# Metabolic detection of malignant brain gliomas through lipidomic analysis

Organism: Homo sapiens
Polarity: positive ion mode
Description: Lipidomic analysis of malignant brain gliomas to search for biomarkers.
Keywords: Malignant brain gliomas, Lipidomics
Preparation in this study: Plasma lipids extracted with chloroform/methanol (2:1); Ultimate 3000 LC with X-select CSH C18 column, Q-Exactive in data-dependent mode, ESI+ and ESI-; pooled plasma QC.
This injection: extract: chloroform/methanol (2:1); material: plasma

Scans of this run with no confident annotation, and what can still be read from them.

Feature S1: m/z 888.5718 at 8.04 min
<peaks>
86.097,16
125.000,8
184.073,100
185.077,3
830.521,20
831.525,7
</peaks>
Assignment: Likely the lipid PC 42:9;O2 (C50H82NO10P, [M+H]+). A better scan would help confirm this. Confidence 0.73.
Annotated peaks: 86.097 C5H12N+; 125.000 C2H6O4P+

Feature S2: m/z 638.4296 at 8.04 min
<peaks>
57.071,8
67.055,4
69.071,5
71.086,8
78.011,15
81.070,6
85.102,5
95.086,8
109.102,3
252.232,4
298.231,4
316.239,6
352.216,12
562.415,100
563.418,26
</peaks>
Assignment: By mass alone: 95.086 C7H11+, 81.070 C6H9+, 71.086 C5H11+, 69.071 C5H9+, 57.071 C4H9+.

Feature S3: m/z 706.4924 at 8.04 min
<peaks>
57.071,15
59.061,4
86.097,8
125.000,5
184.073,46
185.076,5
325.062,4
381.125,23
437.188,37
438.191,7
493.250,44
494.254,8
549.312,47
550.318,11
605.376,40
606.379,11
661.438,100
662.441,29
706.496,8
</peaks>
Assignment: Neutral losses: C2H7N to 661.438. By mass alone: 86.097 C5H12N+, 57.071 C4H9+.

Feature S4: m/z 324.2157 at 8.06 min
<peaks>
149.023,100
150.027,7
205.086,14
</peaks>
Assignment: Tentatively 2-O-(3-methylbutyl) 1-O-pentyl benzene-1,2-dicarboxylate, CCCCCOC(=O)c1ccccc1C(=O)OCCC(C)C or a related isomer (C18H26O4, [M+NH4]+). Likely class: Benzene and substituted derivatives. Confidence 0.51.
Annotated peaks: 149.023 C8H5O3+

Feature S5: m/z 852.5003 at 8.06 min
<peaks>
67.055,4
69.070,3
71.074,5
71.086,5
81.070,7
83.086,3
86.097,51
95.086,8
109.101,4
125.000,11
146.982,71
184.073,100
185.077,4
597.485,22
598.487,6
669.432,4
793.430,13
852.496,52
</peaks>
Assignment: Neutral losses: C3H9N to 793.430. By mass alone: 95.086 C7H11+, 86.097 C5H12N+, 81.070 C6H9+.

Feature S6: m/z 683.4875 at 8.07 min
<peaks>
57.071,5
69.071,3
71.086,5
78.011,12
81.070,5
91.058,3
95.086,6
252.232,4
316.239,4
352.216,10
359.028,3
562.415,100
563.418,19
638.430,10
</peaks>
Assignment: Neutral losses: C2H7N to 638.430. By mass alone: 95.086 C7H11+, 71.086 C5H11+, 57.071 C4H9+.

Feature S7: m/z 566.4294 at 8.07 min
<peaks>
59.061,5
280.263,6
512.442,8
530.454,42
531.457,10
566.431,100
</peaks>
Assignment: Neutral losses: HCl to 530.454. By mass alone: 59.061 C2H7N2+.

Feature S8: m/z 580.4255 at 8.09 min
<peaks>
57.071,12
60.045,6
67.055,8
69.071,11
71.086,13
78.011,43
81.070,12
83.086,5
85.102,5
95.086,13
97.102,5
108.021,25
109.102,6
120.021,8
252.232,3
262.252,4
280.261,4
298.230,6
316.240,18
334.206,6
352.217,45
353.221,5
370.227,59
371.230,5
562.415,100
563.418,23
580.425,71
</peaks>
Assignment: By mass alone: 109.102 C8H13+, 95.086 C7H11+, 85.102 C6H13+, 81.070 C6H9+, 71.086 C5H11+, 69.071 C5H9+, 67.055 C5H7+, 60.045 C2H6NO+, 57.071 C4H9+.

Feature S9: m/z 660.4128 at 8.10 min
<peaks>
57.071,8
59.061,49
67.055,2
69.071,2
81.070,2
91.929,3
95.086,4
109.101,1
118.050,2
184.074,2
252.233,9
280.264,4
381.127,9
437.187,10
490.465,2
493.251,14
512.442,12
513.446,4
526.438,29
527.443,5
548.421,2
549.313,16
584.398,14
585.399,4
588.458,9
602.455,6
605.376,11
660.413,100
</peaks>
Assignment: By mass alone: 95.086 C7H11+, 59.061 C2H7N2+, 57.071 C4H9+.

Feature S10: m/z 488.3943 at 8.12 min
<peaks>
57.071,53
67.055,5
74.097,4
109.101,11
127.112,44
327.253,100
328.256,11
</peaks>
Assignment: Ion formula probably C27H54NO6+.
Annotated peaks: 57.071 C4H9+; 67.055 C5H7+; 109.101 C8H13+; 127.112 C8H15O+; 327.253 C19H35O4+

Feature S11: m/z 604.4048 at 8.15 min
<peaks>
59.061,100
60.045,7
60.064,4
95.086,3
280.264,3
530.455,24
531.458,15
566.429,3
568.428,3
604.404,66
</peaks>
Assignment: By mass alone: 60.045 C2H6NO+, 59.061 C2H7N2+.

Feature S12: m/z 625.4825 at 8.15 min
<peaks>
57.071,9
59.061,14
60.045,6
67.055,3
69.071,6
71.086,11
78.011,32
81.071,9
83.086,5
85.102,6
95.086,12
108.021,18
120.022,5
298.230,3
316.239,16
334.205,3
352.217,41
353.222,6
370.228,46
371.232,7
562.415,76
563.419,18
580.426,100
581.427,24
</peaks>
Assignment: Neutral losses: C2H7N to 580.426. By mass alone: 95.086 C7H11+, 85.102 C6H13+, 83.086 C6H11+, 81.071 C6H9+, 71.086 C5H11+, 69.071 C5H9+, 60.045 C2H6NO+, 59.061 C2H7N2+, 57.071 C4H9+.

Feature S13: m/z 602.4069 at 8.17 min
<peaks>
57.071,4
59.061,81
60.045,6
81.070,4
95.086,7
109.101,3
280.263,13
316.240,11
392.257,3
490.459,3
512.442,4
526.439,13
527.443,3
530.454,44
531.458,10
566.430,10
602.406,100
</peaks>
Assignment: By mass alone: 95.086 C7H11+, 60.045 C2H6NO+, 59.061 C2H7N2+.

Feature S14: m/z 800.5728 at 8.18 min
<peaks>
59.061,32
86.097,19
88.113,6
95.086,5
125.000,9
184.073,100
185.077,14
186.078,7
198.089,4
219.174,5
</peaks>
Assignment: Ion formula probably C44H83NO9P+. A better scan would help confirm this. Confidence 0.56.
Annotated peaks: 86.097 C5H12N+; 88.113 C5H14N+; 95.086 C7H11+; 125.000 C2H6O4P+; 198.089 C6H17NO4P+; 219.174 C15H23O+

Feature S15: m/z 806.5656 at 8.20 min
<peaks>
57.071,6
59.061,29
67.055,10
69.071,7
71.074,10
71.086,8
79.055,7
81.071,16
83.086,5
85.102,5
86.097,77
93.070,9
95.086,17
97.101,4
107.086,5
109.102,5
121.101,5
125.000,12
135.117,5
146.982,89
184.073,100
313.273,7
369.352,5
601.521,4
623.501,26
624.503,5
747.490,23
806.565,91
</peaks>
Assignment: By mass alone: 109.102 C8H13+, 107.086 C8H11+, 95.086 C7H11+, 93.070 C7H9+, 86.097 C5H12N+, 83.086 C6H11+, 81.071 C6H9+, 79.055 C6H7+, 71.086 C5H11+, 69.071 C5H9+, 67.055 C5H7+, 59.061 C2H7N2+, 57.071 C4H9+. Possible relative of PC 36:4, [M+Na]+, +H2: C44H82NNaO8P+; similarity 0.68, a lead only.

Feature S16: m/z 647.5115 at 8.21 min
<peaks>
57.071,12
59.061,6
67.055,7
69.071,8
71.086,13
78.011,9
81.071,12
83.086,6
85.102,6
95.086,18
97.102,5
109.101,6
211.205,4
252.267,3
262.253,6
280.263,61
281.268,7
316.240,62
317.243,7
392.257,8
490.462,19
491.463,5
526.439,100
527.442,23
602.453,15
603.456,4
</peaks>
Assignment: By mass alone: 109.101 C8H13+, 97.102 C7H13+, 95.086 C7H11+, 85.102 C6H13+, 83.086 C6H11+, 81.071 C6H9+, 71.086 C5H11+, 69.071 C5H9+, 67.055 C5H7+, 59.061 C2H7N2+, 57.071 C4H9+. Tentative formulas, best first: C35H72N2O6P+ (97% of fragment height).

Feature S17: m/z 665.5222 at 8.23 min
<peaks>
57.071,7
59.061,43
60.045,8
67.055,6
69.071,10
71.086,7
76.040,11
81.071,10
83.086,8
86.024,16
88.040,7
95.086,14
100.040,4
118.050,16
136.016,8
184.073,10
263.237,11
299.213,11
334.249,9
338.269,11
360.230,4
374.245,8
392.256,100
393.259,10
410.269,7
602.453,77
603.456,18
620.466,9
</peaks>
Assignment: By mass alone: 118.050 C4H8NO3+, 95.086 C7H11+, 88.040 C3H6NO2+, 86.024 C3H4NO2+, 83.086 C6H11+, 81.071 C6H9+, 76.040 C2H6NO2+, 71.086 C5H11+, 69.071 C5H9+, 67.055 C5H7+, 60.045 C2H6NO+, 59.061 C2H7N2+, 57.071 C4H9+. Tentative formulas, best first: C35H74N2O7P+ (91% of fragment height).

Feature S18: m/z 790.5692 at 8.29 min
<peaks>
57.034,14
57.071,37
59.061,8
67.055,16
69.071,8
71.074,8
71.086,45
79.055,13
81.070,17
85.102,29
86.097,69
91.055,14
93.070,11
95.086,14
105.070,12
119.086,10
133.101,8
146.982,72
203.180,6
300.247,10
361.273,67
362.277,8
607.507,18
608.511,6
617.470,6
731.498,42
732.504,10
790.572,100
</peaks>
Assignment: A weak lead: PC O-36:4, C44H82NO7P, [M+Na]+. Confidence 0.53.
Annotated peaks: 57.034 C3H5O+; 57.071 C4H9+; 67.055 C5H7+; 69.071 C5H9+; 71.086 C5H11+; 79.055 C6H7+; 81.070 C6H9+; 85.102 C6H13+; 86.097 C5H12N+; 91.055 C7H7+; 93.070 C7H9+; 95.086 C7H11+; 105.070 C8H9+; 119.086 C9H11+; 133.101 C10H13+; 146.982 C2H5NaO4P+; 203.180 C15H23+; 731.498 C41H73NaO7P+ loss of C3H9N; 790.572 C44H82NNaO7P+ precursor

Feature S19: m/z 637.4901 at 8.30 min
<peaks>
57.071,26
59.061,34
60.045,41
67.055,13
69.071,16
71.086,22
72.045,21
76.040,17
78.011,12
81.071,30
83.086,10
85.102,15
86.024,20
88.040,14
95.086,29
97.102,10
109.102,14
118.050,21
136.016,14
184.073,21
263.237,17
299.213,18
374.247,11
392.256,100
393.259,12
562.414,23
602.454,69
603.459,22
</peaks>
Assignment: Neutral losses: H2O + NH3 to 602.454. By mass alone: 118.050 C4H8NO3+, 109.102 C8H13+, 97.102 C7H13+, 95.086 C7H11+, 88.040 C3H6NO2+, 86.024 C3H4NO2+, 85.102 C6H13+, 83.086 C6H11+, 81.071 C6H9+, 76.040 C2H6NO2+, 72.045 C3H6NO+, 71.086 C5H11+, 69.071 C5H9+, 67.055 C5H7+, 60.045 C2H6NO+, 59.061 C2H7N2+, 57.071 C4H9+. Tentative formulas, best first: C35H65N4O6+ (100% of fragment height).
